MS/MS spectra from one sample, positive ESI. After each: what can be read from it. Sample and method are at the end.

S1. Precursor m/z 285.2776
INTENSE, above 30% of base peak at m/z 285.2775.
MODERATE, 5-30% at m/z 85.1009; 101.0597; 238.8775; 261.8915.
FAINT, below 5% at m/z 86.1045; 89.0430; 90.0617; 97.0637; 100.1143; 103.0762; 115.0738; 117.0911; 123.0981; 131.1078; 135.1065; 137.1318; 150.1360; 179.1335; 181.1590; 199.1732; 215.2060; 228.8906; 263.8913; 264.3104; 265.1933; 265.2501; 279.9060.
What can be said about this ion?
Best ion formula, uncertain: C18H37O2+. Observed at 11.0 min.

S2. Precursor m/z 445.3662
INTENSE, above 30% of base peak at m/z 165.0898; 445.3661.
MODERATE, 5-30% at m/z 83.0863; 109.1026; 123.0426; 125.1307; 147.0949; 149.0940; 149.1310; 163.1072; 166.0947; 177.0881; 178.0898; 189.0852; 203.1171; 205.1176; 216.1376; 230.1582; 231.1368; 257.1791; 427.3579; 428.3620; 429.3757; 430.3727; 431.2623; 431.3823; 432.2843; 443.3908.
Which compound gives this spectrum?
Best ion formula, uncertain: C29H49O3+. (p = 0.88). Observed at 11.0 min.
Peak assignments: 149.1310 C11H17+ | 165.0898 C10H13O2+ | 231.1368 C15H19O2+ | 428.3620 C29H48O2+• | 445.3661 precursor

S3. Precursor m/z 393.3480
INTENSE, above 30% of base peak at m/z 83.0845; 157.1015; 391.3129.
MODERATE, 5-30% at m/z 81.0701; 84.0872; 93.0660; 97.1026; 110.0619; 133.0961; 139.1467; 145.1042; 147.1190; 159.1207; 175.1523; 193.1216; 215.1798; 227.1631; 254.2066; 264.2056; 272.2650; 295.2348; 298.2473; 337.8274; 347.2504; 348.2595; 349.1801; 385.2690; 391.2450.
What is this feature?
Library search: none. Formula: undetermined. Small ions: 133.0961 C5H13N2O2+, 83.0845 C6H11+, 81.0701 C6H9+. Observed at 11.0 min.

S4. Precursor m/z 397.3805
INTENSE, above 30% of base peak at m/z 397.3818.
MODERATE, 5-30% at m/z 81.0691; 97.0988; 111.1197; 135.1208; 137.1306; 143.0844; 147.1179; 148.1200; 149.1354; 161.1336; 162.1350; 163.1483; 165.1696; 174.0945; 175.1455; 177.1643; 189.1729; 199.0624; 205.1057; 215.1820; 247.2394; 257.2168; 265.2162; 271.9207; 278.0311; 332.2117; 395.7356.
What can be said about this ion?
The ion is C29H49+. A better scan would help confirm this. Observed at 11.1 min.

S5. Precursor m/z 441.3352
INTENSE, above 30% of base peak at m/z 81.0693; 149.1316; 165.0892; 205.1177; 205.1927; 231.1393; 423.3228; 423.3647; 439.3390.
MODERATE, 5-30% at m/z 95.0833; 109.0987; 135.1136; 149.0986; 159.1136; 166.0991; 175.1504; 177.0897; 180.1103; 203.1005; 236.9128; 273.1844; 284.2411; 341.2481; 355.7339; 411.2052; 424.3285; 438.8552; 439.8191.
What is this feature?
C29H45O3+; most likely C29H44O3 as [M+H]+. No structure assigned. Much of the strong signal is not assigned to this ion. Observed at 11.1 min.

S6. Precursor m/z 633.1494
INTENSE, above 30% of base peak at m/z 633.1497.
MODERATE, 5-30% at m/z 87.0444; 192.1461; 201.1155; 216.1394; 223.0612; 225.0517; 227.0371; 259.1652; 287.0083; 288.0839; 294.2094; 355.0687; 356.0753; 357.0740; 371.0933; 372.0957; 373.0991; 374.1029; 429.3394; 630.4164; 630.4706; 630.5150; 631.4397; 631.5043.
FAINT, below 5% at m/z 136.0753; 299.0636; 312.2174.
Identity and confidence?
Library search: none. Formula: undetermined. Small ions: 136.0753 C8H10NO+, 87.0444 C4H7O2+. Often a marker: 136.0753 (tyrosine immonium); isomers are possible. Observed at 11.1 min.

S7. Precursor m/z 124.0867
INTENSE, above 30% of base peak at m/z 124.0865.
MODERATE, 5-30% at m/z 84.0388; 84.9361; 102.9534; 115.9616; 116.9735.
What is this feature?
Best ion formula, uncertain: C6H10N3+. Observed at 11.1 min.

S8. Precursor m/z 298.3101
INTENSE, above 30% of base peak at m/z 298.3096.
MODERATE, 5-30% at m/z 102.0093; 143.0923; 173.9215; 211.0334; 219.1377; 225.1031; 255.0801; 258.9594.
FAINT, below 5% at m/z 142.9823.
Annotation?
The ion is C19H40NO+. Observed at 11.1 min.

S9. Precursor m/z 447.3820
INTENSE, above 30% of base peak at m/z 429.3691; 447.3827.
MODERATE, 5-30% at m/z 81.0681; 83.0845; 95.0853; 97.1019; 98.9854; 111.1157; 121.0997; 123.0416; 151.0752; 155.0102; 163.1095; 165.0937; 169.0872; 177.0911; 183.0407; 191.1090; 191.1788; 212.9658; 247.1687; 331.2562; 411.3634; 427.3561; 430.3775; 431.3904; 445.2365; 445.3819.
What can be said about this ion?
The ion is C29H51O3+. Observed at 11.2 min.

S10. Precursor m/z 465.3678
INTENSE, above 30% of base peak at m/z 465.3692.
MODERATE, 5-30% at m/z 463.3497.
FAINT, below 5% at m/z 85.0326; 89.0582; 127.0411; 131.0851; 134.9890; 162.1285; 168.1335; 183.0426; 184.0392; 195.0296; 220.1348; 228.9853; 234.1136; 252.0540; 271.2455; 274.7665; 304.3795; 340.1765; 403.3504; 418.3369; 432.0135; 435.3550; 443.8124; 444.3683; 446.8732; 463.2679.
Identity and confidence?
Best ion formula, uncertain: C30H50NaO2+. This ion alone may not settle the call. Observed at 11.2 min.

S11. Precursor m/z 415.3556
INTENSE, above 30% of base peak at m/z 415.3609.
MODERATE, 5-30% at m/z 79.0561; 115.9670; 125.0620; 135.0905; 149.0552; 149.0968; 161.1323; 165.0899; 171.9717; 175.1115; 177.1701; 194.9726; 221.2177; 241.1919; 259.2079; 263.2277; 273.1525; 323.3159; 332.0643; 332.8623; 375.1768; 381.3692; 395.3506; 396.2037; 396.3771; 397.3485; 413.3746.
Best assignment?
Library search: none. Formula: undetermined. Small ions: 161.1323 C12H17+, 135.0905 C8H11N2+. Observed at 11.2 min.

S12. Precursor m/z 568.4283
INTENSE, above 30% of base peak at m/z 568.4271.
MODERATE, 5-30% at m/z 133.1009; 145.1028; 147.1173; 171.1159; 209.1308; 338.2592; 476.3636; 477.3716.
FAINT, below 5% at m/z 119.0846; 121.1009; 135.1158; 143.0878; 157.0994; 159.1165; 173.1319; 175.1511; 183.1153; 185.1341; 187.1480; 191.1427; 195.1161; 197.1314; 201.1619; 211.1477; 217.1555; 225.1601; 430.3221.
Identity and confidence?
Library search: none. Formula: undetermined. Small ions: 173.1319 C13H17+, 171.1159 C13H15+, 159.1165 C12H15+, 135.1158 C10H15+, 133.1009 C10H13+, 121.1009 C9H13+, 119.0846 C9H11+. Observed at 11.2 min.

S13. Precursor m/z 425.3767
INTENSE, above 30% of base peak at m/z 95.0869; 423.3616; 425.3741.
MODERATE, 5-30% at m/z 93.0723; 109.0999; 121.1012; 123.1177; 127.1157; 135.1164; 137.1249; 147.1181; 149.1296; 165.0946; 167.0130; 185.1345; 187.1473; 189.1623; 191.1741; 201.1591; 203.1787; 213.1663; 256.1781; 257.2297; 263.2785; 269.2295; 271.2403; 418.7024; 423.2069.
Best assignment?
The ion is C30H49O+. Observed at 11.2 min.

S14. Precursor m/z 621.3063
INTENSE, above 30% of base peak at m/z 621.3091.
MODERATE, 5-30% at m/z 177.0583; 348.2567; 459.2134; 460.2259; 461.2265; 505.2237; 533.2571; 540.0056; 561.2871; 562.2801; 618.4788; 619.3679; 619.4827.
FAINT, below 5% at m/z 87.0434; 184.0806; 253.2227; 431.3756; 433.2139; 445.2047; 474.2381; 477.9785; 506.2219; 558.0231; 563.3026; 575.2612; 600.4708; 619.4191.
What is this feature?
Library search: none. Formula: undetermined. Small ions: 87.0434 C4H7O2+. Observed at 11.3 min.

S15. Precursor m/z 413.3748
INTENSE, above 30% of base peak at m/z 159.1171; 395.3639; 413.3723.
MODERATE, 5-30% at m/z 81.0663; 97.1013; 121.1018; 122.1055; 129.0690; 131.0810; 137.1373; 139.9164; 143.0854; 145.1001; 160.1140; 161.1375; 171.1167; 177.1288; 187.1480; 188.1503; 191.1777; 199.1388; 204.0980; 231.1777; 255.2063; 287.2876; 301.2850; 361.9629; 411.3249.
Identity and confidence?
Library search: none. Formula: undetermined. Losses from the precursor: H2O to 395.3639. Small ions: 171.1167 C13H15+, 145.1001 C11H13+, 143.0854 C11H11+, 131.0810 C5H11N2O2+, 129.0690 C10H9+, 97.1013 C7H13+. Observed at 11.3 min.

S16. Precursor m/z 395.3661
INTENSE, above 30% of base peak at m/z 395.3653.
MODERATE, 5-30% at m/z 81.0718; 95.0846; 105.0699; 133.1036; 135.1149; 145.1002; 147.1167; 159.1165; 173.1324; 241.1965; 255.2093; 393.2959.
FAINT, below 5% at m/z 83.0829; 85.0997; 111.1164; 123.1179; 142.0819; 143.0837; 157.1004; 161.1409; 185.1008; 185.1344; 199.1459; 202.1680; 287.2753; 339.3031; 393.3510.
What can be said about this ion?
The ion is C29H47+. Observed at 11.3 min.

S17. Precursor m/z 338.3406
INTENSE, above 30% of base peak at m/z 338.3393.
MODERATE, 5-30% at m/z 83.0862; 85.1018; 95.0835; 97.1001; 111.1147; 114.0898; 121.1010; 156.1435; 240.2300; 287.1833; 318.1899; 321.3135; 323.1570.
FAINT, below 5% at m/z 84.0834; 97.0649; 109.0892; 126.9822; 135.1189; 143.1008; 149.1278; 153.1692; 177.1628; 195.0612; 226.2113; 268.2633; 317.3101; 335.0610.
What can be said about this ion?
Likely the lipid FA 22:1 amide (C22H43NO, [M+H]+). Observed at 11.3 min.

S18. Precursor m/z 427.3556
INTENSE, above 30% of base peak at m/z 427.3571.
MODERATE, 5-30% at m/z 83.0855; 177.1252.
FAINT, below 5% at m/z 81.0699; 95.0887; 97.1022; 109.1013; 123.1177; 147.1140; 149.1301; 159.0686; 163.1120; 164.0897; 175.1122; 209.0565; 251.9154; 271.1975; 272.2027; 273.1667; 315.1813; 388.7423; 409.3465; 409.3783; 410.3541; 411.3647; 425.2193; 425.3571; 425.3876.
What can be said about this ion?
The ion is C29H47O2+. Observed at 11.3 min.

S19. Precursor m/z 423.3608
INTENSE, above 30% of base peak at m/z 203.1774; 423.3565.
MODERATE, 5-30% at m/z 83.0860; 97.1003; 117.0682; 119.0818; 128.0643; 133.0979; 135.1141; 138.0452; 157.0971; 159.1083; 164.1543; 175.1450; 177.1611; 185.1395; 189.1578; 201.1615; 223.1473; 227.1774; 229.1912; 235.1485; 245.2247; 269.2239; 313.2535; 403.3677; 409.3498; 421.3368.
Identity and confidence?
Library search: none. Formula: undetermined. Small ions: 97.1003 C7H13+, 83.0860 C6H11+. Observed at 11.3 min.

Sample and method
Sample origin: Mus musculus
MS platform: Bruker impact HD (Q-TOF)
Preparation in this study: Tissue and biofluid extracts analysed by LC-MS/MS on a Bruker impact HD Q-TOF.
Treatment: saline (vehicle control)
Material: feces
Time: embryonic day 17.5
Title: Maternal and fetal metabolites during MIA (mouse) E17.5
Tags: Microbiome, pregnancy, fetomaternal
